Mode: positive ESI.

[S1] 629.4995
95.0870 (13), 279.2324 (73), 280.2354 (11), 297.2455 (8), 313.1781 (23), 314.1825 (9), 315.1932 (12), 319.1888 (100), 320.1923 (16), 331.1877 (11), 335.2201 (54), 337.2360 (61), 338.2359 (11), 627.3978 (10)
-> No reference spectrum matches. No confident formula. Low-mass fragments fit 95.0870 C7H11+. Retention time: 5.9 min.

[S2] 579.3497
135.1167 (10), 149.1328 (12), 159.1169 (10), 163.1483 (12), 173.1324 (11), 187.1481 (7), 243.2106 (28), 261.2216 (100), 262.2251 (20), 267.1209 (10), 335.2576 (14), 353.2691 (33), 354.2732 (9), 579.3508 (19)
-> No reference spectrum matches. No confident formula. Low-mass fragments fit 163.1483 C12H19+, 159.1169 C12H15+, 149.1328 C11H17+. Retention time: 6.0 min.

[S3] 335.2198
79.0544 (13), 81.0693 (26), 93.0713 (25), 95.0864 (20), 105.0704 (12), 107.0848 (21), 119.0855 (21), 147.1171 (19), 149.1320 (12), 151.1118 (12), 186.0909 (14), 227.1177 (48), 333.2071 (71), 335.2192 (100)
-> Best ion formula, uncertain: C18H32NaO4+. Retention time: 6.0 min.

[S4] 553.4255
119.0861 (10, C9H11+), 121.1013 (10, C9H13+), 131.0858 (9, C10H11+), 133.1012 (11, C10H13+), 145.1017 (15, C11H13+), 147.1175 (10, C11H15+), 157.1013 (12, C12H13+), 159.1170 (14, C12H15+), 171.1175 (12, C13H15+), 173.1326 (10, C13H17+), 185.1331 (12, C14H17+), 369.2800 (11, C25H37O2+ (C11H20O2 lost)), 535.4154 (13, C36H55O3+ (H2O lost)), 553.4254 (100, C36H57O4+ precursor)
-> Best ion formula, uncertain: C36H57O4+. Retention time: 6.1 min.

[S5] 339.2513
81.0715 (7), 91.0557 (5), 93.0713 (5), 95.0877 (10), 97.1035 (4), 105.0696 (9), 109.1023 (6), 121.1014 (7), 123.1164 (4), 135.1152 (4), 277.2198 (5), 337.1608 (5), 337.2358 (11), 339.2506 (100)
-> Composition C18H36NaO4+; not identified further. A better scan would help confirm this. Retention time: 6.2 min.

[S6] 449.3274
97.1016 (19, C7H13+), 109.1015 (19, C8H13+), 125.0966 (37, C8H13O+), 147.0445 (28, C9H7O2+), 147.1183 (24, C11H15+), 165.1284 (39, C11H17O+), 173.1304 (19), 261.2195 (32), 293.2120 (18, C18H29O3+ (C9H16O2 lost)), 413.3044 (33, C27H41O3+ (2 H2O lost)), 431.3145 (100, C27H43O4+ (H2O lost)), 432.3187 (23), 447.2693 (19), 449.3254 (73, C27H45O5+ precursor)
-> Composition C27H45O5+; not identified further. A better scan would help confirm this. Retention time: 6.2 min.

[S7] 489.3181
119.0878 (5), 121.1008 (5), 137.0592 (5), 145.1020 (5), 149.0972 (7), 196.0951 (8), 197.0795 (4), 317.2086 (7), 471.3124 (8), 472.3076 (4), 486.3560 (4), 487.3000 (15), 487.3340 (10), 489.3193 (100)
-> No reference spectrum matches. No confident formula. Low-mass fragments fit 149.0972 C10H13O+, 145.1020 C11H13+. Retention time: 6.3 min.

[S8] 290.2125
79.0549 (7, C6H7+), 81.0693 (8, C6H9+), 91.0542 (9, C7H7+ (C11H21NO2 lost)), 95.0494 (9, C6H7O+ (C12H21NO lost)), 95.0861 (10, C7H11+ (C11H17NO2 lost)), 105.0722 (8), 107.0862 (15, C8H11+ (C10H17NO2 lost)), 117.0715 (10), 133.1006 (10), 135.0801 (11, C9H11O+ (C9H17NO lost)), 151.1138 (12), 161.0995 (9), 164.1072 (100, C10H14NO+ (C8H14O lost)), 192.1390 (20, C12H18NO+ (C6H10O lost))
-> Likely formula C18H27NO2 ([M+H]+, ion C18H28NO2+). Retention time: 6.3 min.

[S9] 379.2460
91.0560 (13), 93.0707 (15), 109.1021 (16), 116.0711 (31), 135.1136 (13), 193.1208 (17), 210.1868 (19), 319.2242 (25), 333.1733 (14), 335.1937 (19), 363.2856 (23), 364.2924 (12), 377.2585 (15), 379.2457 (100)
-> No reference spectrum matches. No confident formula. Precursor loses C2H4O2 to 319.2242. Low-mass fragments fit 116.0711 C5H10NO2+, 109.1021 C8H13+, 93.0707 C7H9+. Retention time: 6.3 min.

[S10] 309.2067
107.0848 (2), 123.0445 (12, C7H7O2+ (C11H22O2 lost)), 151.0746 (3), 164.1079 (9), 165.0911 (19, C10H13O2+ (C8H16O2 lost)), 166.0949 (3), 179.1060 (5), 192.1391 (8), 193.1225 (100, C12H17O2+ (C6H12O2 lost)), 194.1258 (12)
-> Likely formula C18H28O4 ([M+H]+, ion C18H29O4+). Retention time: 6.4 min.

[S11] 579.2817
149.0209 (3), 155.0126 (3), 230.9932 (5), 249.0045 (9), 283.1165 (4), 341.0511 (5, C9H18NaO10S+), 353.2667 (100, C19H38NaO4+), 354.2704 (23), 355.2713 (3), 395.2786 (3), 576.3552 (4), 577.3382 (11), 577.3912 (17), 579.2784 (10, C25H48NaO11S+ precursor)
-> Probably SQMG 16:0, C25H48O11S, as [M+Na]+. Retention time: 6.5 min.

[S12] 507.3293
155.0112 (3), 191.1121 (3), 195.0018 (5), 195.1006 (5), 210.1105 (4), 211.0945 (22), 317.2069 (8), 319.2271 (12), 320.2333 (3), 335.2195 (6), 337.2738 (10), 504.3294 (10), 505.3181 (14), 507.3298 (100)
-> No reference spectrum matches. No confident formula. Retention time: 6.6 min.

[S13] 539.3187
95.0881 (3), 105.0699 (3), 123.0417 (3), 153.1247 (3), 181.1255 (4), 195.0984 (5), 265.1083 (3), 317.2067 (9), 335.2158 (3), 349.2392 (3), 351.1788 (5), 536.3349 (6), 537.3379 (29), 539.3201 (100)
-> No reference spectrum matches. No confident formula. Low-mass fragments fit 105.0699 C8H9+. Retention time: 6.7 min.

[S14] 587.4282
277.2172 (3), 293.2089 (16, C16H30NaO3+), 294.2152 (3), 295.1150 (3), 295.1558 (3), 317.2090 (100, C18H30NaO3+), 318.2121 (22), 319.2182 (5)
-> Best ion formula, uncertain: C34H60NaO6+. Retention time: 6.8 min.

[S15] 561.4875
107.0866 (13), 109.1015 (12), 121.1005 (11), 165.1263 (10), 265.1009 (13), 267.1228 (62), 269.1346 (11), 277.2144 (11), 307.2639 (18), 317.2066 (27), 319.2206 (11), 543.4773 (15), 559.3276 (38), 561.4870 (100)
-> Composition C36H65O4+; not identified further. A better scan would help confirm this. Retention time: 6.8 min.

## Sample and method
Organism listed for the study: Rhinoceros
Mass spectrometer: maXis
Preparation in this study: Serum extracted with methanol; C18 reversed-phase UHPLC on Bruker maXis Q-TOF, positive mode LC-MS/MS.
Title: SD Zoo - Rhino serum - 2020
